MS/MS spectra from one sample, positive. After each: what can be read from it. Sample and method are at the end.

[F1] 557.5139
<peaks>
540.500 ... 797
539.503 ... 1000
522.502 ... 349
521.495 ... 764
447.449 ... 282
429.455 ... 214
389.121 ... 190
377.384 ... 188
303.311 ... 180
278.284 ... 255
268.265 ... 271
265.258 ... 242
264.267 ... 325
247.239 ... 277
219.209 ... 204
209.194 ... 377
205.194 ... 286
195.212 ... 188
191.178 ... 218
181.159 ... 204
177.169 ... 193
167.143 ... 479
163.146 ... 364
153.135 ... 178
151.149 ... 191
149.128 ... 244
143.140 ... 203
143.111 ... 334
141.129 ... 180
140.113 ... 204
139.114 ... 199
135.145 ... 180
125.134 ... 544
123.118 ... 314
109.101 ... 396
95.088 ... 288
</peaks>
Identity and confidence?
Ion formula probably C34H69O5+. Some main peaks are unassigned, so the spectrum may be mixed. Elutes at 9.4 min.

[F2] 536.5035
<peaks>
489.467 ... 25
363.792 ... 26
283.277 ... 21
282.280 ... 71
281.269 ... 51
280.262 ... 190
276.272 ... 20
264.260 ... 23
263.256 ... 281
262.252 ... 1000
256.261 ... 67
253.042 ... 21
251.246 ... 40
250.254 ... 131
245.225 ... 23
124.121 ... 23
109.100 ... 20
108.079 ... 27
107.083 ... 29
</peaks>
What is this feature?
A weak lead: Cer 34:2;O2, C34H65NO3, [M+H]+. Estimated probability 0.52. Elutes at 9.5 min.
Fragment ions: 282.280: C18H36NO+; 280.262: C18H34NO+; 262.252: C18H32N+; 250.254: C17H32N+

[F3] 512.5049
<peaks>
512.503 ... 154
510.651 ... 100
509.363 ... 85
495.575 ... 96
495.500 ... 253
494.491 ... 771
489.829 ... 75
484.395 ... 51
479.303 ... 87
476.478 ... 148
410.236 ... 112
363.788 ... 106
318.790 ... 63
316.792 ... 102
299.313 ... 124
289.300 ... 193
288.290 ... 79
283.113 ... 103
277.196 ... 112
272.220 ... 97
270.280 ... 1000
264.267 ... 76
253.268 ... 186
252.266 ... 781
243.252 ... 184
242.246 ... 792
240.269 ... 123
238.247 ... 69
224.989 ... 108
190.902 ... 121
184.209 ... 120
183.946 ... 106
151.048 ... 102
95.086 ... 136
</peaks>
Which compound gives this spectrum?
Ion formula C32H66NO3+; adduct and structure open. A better scan would help confirm this. Elutes at 9.4 min.

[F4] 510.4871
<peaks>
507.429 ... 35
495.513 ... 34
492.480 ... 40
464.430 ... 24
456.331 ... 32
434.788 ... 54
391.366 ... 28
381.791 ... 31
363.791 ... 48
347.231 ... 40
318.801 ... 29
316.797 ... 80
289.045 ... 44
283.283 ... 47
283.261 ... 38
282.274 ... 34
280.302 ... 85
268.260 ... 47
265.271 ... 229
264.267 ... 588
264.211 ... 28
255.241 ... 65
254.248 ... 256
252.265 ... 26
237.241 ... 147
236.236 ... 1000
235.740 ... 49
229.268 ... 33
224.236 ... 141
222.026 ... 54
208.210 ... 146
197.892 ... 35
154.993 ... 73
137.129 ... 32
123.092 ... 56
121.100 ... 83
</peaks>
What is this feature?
A weak lead: Cer 32:1;O2, C32H63NO3, [M+H]+. A better scan would help confirm this. Estimated probability 0.65. Elutes at 9.4 min.
Fragment ions: 492.480: C32H62NO2+ (loss of H2O); 280.302: C19H38N+; 264.267: C18H34N+; 254.248: C16H32NO+; 236.236: C16H30N+; 224.236: C15H30N+; 121.100: C9H13+

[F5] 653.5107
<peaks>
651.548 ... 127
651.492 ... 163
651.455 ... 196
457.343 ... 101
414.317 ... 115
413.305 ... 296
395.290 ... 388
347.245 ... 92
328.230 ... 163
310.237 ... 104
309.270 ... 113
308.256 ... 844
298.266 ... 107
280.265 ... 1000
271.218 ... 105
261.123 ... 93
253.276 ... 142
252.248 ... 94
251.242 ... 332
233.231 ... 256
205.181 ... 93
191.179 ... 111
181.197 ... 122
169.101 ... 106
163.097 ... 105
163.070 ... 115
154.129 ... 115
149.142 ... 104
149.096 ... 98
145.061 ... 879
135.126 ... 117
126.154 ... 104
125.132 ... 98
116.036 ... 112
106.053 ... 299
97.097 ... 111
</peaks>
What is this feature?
C37H69N2O7+; most likely C37H68N2O7 as [M+H]+. No structure assigned. Class: Carboxylic acids and derivatives. Estimated probability 0.79. Elutes at 9.1 min.
Fragment ions: 395.290: C22H39N2O4+; 328.230: C21H30NO2+; 310.237: C18H32NO3+; 280.265: C18H34NO+; 271.218: C18H27N2+; 261.123: C14H17N2O3+; 205.181: C11H25O3+; 191.179: C14H23+; 169.101: C13H13+; 163.097: C7H15O4+; 149.096: C10H13O+; 145.061: C5H9N2O3+; 125.132: C9H17+
Chance of each structure for C37H68N2O7 [M+H]+: CCCCCC=CCCCCCCCC(=O)OC(CCCCCCCC)CCCCCCCC(=O)NCC(=O)NC(CO)C(=O)O 0.29; CC(C)CCCCCCCC=CCCC(=O)OC(CCCCCCCCCCCC(C)C)CC(=O)NCC(=O)NC(CO)C(=O)O 0.20; CCCCCCCC=CCCCCCCCC(=O)OC(CCCCCCC)CCCCCCC(=O)NCC(=O)NC(CO)C(=O)O 0.05; CCCCC=CCCCCCCCC(=O)OC(CCCCCCCCC)CCCCCCCC(=O)NCC(=O)NC(CO)C(=O)O 0.03; CCCCCCCCC=CCCCCCCCCCCCC(=O)OC(CCC)CCCCCC(=O)NCC(=O)NC(CO)C(=O)O 0.03; none of these 0.40

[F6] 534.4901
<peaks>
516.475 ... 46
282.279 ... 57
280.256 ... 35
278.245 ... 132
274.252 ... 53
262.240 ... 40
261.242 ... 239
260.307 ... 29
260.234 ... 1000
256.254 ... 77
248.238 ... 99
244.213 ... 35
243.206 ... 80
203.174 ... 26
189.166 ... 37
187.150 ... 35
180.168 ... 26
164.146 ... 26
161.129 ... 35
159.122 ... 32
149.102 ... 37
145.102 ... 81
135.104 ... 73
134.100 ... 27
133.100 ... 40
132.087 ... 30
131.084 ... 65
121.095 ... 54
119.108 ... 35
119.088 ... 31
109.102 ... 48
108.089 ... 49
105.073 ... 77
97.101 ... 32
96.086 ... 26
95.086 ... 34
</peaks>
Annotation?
Ion formula probably C34H64NO3+. Estimated probability 0.90. Elutes at 9.2 min.
Fragment ions: 516.475: C34H62NO2+ (loss of H2O); 282.279: C18H36NO+; 274.252: C19H32N+; 261.242: C15H33O3+; 248.238: C17H30N+; 145.102: C11H13+; 109.102: C8H13+

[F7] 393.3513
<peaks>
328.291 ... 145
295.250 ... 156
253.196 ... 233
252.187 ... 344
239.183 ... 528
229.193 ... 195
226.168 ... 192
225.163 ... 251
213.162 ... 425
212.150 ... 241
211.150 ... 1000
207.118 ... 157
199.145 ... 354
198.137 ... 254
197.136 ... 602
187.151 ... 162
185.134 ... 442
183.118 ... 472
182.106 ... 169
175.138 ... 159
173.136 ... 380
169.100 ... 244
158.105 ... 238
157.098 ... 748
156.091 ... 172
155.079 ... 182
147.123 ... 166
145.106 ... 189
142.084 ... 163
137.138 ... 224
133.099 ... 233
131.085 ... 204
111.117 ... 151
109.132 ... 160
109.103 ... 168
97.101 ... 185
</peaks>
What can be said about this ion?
By mass alone: 111.117 C8H15+, 97.101 C7H13+. Elutes at 9.4 min.

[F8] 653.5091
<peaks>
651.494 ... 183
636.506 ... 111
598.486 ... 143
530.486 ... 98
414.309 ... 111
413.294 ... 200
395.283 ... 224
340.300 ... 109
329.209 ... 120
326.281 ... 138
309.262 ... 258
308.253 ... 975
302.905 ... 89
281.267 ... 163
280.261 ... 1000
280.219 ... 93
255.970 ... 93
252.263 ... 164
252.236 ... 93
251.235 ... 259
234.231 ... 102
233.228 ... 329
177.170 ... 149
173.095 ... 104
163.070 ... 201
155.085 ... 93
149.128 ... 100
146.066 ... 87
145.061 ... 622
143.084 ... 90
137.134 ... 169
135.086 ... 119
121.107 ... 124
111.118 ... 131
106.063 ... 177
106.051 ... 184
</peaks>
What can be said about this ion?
Ion formula probably C37H69N2O7+. A better scan would help confirm this. Elutes at 9.1 min.

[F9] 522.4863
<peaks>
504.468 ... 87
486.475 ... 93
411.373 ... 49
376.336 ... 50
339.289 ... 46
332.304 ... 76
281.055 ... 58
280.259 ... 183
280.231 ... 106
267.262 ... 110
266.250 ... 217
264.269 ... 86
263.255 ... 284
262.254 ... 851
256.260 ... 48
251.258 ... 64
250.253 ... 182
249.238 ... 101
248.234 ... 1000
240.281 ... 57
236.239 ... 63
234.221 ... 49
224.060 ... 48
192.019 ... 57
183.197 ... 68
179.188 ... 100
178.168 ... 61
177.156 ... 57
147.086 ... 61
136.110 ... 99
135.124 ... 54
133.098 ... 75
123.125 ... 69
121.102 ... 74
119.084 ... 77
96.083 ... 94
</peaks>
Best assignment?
Ion formula probably C33H64NO3+. Some main peaks are unassigned, so the spectrum may be mixed. Elutes at 9.3 min.

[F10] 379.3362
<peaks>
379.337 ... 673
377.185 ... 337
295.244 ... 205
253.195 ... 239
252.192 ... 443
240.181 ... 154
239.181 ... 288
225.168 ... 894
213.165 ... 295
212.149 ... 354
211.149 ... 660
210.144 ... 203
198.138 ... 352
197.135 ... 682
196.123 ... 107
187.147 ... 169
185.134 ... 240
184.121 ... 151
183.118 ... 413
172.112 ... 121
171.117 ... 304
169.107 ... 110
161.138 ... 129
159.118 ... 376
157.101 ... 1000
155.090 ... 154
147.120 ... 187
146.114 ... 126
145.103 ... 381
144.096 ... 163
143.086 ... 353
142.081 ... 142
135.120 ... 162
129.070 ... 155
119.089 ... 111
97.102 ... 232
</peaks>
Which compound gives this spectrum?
C28H43+; most likely C28H46O2 as [M+H-2H2O]+. No structure assigned. Elutes at 9.2 min.

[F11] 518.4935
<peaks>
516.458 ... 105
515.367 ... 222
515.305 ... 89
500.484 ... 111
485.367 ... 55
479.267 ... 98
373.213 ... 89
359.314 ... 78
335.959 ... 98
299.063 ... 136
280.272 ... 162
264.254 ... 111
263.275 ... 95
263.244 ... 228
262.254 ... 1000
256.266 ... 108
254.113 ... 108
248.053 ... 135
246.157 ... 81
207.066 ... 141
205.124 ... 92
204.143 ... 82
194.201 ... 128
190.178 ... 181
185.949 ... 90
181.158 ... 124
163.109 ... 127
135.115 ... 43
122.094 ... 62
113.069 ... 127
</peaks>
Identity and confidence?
Ion formula C34H64NO2+; adduct and structure open. Some main peaks are unassigned, so the spectrum may be mixed. Elutes at 9.5 min.

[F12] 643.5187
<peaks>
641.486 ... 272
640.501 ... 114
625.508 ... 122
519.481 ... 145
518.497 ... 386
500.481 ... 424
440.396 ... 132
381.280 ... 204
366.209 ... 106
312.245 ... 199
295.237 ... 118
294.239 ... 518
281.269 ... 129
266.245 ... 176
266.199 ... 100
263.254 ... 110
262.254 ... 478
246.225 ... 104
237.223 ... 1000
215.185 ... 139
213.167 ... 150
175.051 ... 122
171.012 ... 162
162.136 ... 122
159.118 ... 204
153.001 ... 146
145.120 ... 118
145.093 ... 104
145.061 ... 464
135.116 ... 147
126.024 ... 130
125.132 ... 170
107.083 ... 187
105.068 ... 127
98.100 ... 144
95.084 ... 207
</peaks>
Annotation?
Ion formula probably C36H72N2O5P+. A better scan would help confirm this. Estimated probability 0.69. Elutes at 9.2 min.
Fragment ions: 625.508: C36H70N2O4P+ (loss of H2O); 500.481: C34H62NO+ (loss of C2H10NO4P); 295.237: C17H31N2O2+; 262.254: C18H32N+; 237.223: C16H29O+; 159.118: C12H15+; 135.116: C10H15+; 125.132: C9H17+
Chance of each structure for C36H71N2O5P [M+H]+: CCCCCCCCCC=CCCC=CC(O)C(COP(=O)(O)CCN)NC(=O)CCCCCCCCCCCCCCC 0.27; none of these 0.73

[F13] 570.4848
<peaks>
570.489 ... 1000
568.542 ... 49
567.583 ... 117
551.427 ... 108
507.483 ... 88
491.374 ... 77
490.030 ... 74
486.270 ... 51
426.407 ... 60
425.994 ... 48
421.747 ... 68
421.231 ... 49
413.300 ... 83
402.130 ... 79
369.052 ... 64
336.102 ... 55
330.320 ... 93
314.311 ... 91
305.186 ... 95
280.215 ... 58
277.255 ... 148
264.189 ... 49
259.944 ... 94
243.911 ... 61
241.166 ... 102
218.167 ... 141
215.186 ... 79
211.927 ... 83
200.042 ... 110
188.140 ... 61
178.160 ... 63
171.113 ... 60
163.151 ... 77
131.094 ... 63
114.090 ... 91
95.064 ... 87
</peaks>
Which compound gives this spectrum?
Ion formula C35H65NNaO3+; adduct and structure open. This ion alone may not settle the call. Elutes at 9.5 min.

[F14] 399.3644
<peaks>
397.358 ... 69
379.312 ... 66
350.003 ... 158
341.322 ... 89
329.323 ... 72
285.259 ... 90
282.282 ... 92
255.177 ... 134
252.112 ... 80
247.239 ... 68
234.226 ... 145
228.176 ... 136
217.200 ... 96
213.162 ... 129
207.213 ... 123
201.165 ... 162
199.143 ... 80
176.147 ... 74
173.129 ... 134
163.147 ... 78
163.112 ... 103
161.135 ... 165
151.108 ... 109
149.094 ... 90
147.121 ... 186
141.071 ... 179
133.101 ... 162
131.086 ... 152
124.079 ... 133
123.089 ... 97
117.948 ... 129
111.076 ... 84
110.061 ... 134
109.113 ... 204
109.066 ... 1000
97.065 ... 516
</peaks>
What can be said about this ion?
Ion formula probably C28H47O+. Class: Steroids and steroid derivatives. A better scan would help confirm this. Estimated probability 0.83. Elutes at 9.6 min.
Fragment ions: 341.322: C25H41+ (loss of C3H6O); 329.323: C24H41+ (loss of C4H6O); 285.259: C21H33+ (loss of C7H14O); 207.213: C15H27+ (loss of C13H20O); 201.165: C15H21+ (loss of C13H26O); 163.147: C12H19+; 163.112: C11H15O+; 141.071: C11H9+; 133.101: C10H13+; 131.086: C10H11+; 109.066: C7H9O+; 97.065: C6H9O+
Chance of each structure for C28H46O [M+H]+: Dihydrotachysterol, CC1CCC(O)CC1=CC=C1CCCC2(C)C1CCC2C(C)C=CC(C)C(C)C 0.17; CCC(C)CCCC(C)C1CCC2C3CCC4=CC(=O)CCC4(C)C3CCC12C 0.10; CC(C)CCCC(C)C1CCC2C3C(C)CC4=CC(=O)CCC4(C)C3CCC12C 0.04; campest-4-en-3-one, CC(C)C(C)CCC(C)C1CCC2C3CCC4=CC(=O)CCC4(C)C3CCC12C 0.03; none of these 0.66

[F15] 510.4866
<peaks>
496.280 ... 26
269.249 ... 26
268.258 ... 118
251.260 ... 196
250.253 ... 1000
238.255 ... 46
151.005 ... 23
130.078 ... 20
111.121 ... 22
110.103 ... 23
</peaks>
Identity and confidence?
A weak lead: Cer 32:1;O2, C32H63NO3, [M+H]+. A better scan would help confirm this. Estimated probability 0.55. Elutes at 9.2 min.
Fragment ions: 250.253: C17H32N+; 238.255: C16H32N+

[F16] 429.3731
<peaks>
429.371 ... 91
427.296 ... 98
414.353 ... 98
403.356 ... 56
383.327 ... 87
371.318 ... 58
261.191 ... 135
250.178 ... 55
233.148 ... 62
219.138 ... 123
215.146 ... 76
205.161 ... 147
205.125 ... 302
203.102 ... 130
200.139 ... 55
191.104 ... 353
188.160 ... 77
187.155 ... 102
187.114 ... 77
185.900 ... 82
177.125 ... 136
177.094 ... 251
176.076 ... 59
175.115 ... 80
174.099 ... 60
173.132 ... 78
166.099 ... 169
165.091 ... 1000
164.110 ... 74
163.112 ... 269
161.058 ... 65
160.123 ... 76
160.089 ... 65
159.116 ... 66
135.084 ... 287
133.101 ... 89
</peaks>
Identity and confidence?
Ion formula C29H49O2+; adduct and structure open. Some main peaks are unassigned, so the spectrum may be mixed. Elutes at 9.1 min.

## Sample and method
Organism or sample type: Oculina patagonica
Acquired on: maXis
This injection: setting: 20 °C; material: coral tissue; method: C18 reversed phase, ESI positive, maXis Q-TOF; treatment: uninfected control
Data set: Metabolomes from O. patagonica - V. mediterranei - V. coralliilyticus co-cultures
